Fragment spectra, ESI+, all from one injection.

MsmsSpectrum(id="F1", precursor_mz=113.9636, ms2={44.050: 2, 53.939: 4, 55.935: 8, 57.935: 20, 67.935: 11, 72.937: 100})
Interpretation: Likely inorganic or metal-containing ion. Confidence 0.80.

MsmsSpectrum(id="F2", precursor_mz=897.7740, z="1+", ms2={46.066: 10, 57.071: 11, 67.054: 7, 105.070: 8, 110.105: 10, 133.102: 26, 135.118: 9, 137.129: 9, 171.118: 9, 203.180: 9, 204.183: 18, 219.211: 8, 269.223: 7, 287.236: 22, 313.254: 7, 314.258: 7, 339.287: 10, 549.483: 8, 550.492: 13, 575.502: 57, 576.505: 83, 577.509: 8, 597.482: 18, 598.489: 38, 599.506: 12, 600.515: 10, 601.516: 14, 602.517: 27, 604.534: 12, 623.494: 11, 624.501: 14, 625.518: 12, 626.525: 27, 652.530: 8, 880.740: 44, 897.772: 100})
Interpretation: Fragments with one fitting formula: 133.102 C10H13+, 105.070 C8H9+, 67.054 C5H7+, 46.066 C2H8N+. Formula: undetermined. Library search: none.

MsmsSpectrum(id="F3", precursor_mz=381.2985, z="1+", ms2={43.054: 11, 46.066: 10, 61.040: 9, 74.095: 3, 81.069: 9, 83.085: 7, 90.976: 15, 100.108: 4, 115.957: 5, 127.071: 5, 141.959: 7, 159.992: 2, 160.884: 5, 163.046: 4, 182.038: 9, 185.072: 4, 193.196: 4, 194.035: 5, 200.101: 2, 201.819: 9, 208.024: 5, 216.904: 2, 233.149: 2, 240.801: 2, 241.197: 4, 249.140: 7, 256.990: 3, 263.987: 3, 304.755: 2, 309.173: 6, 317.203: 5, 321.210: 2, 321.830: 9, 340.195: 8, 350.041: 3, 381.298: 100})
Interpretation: Fragments with one fitting formula: 81.069 C6H9+, 46.066 C2H8N+, 43.054 C3H7+. Formula: undetermined. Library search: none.

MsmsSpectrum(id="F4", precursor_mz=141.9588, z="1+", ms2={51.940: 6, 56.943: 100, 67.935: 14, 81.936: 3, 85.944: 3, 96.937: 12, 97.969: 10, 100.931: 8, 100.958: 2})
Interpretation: Likely inorganic or metal-containing ion. Confidence 0.80.

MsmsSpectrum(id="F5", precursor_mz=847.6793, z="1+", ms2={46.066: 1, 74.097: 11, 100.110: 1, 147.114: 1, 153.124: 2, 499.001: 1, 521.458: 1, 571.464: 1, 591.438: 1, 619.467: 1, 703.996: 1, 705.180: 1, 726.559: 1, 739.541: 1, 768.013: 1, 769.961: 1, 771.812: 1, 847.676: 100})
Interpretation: Ion formula C53H92NaO6+; adduct and structure open. Another ion of the same compound would help confirm this.

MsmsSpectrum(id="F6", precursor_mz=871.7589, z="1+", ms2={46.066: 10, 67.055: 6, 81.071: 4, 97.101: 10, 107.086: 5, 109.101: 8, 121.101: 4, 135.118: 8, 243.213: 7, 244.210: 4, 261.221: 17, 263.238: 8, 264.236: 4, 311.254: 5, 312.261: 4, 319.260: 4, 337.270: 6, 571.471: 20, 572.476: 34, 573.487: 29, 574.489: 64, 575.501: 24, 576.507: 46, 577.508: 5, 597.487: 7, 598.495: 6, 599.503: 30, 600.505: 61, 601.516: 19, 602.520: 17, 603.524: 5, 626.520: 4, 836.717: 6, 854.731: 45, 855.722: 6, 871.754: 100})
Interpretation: Precursor loses NH3 to 854.731. Fragments with one fitting formula: 121.101 C9H13+, 109.101 C8H13+, 107.086 C8H11+, 97.101 C7H13+, 46.066 C2H8N+. Formula: undetermined. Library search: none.

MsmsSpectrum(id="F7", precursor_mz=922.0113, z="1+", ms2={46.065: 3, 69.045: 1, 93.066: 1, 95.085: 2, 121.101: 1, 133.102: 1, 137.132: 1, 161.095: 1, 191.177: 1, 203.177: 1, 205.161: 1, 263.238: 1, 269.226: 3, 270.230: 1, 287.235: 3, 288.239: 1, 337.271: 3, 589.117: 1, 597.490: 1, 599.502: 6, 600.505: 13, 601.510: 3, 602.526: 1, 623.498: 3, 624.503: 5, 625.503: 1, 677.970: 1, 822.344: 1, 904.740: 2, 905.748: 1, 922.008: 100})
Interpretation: Fragments with one fitting formula: 121.101 C9H13+, 95.085 C7H11+, 69.045 C3H5N2+, 46.065 C2H8N+. Formula: undetermined. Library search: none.

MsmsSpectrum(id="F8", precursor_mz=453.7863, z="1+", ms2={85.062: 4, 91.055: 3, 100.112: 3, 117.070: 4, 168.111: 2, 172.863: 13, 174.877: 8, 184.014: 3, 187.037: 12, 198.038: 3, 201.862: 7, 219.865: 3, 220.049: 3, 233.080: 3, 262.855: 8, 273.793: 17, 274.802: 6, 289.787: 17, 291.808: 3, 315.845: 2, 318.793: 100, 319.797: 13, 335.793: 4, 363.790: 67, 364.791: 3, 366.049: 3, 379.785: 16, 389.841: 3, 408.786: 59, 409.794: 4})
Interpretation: Likely inorganic or metal-containing ion. Confidence 0.80.

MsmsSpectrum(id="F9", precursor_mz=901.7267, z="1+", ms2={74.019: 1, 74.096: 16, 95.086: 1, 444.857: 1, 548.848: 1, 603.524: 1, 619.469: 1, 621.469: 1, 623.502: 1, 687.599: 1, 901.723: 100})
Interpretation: Fragments with one fitting formula: 95.086 C7H11+, 74.096 C4H12N+. Formula: undetermined. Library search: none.

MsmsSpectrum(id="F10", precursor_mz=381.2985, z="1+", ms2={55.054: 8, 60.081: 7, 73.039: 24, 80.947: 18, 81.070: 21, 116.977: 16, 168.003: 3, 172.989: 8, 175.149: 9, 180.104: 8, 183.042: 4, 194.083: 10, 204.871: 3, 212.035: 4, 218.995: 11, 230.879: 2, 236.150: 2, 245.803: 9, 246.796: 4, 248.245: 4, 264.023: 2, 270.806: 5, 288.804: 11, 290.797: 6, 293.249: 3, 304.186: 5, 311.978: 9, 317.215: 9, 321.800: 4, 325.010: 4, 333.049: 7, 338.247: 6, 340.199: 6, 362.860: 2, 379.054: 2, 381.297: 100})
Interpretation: Fragments with one fitting formula: 81.070 C6H9+, 73.039 C2H5N2O+, 60.081 C3H10N+, 55.054 C4H7+. Formula: undetermined. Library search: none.

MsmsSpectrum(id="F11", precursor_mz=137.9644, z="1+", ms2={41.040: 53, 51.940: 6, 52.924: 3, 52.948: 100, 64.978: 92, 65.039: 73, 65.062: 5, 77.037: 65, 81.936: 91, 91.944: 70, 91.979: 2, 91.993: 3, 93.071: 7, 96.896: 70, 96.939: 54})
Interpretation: Likely inorganic or metal-containing ion. Confidence 0.65.

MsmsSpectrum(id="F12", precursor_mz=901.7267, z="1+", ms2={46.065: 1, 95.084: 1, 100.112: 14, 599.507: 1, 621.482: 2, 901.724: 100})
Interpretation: Ion formula C57H98NaO6+; adduct and structure open. Another ion of the same compound would help confirm this.

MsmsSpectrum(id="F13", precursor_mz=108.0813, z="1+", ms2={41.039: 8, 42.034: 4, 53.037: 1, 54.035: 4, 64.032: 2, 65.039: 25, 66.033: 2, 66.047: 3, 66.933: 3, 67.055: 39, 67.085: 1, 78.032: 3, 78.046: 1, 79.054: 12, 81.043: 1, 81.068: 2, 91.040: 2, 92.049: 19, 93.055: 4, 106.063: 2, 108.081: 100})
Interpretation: Ion formula probably C7H10N+. The call may need more than this one scan. Confidence 0.84.
Peak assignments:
  108.081 C7H10N+ precursor
  92.049 C6H6N+
  79.054 C6H7+
  67.055 C5H7+
  66.033 C4H4N+
  65.039 C5H5+
  42.034 C2H4N+
  41.039 C3H5+

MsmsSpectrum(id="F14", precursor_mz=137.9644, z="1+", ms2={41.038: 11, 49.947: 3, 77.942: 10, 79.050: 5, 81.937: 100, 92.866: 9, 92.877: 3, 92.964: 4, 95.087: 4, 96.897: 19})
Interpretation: Likely inorganic or metal-containing ion. Confidence 0.80.

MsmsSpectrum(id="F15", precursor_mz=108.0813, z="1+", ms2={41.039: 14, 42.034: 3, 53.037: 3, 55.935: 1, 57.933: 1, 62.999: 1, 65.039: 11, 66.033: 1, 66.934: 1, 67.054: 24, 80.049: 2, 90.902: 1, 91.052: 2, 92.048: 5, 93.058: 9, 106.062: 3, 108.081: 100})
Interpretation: Ion formula probably C7H10N+. The call may need more than this one scan. Confidence 0.84.
Peak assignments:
  108.081 C7H10N+ precursor
  80.049 C5H6N+
  67.054 C5H7+
  65.039 C5H5+
  42.034 C2H4N+
  41.039 C3H5+

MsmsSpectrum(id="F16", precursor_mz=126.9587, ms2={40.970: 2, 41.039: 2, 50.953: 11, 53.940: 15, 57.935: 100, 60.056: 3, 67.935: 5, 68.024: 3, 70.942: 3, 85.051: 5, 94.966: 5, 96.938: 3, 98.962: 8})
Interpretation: Likely inorganic or metal-containing ion. Confidence 0.80.

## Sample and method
Sample origin: Homo sapiens
Mass spectrometer: 6545 Q-TOF LC/MS
Study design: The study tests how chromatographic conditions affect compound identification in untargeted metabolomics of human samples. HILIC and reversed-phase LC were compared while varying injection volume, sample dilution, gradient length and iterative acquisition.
Sample: dose: 30 uL injection
Dataset: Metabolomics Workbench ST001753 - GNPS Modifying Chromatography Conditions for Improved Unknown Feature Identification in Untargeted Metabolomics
Keywords: GNPS
Accession: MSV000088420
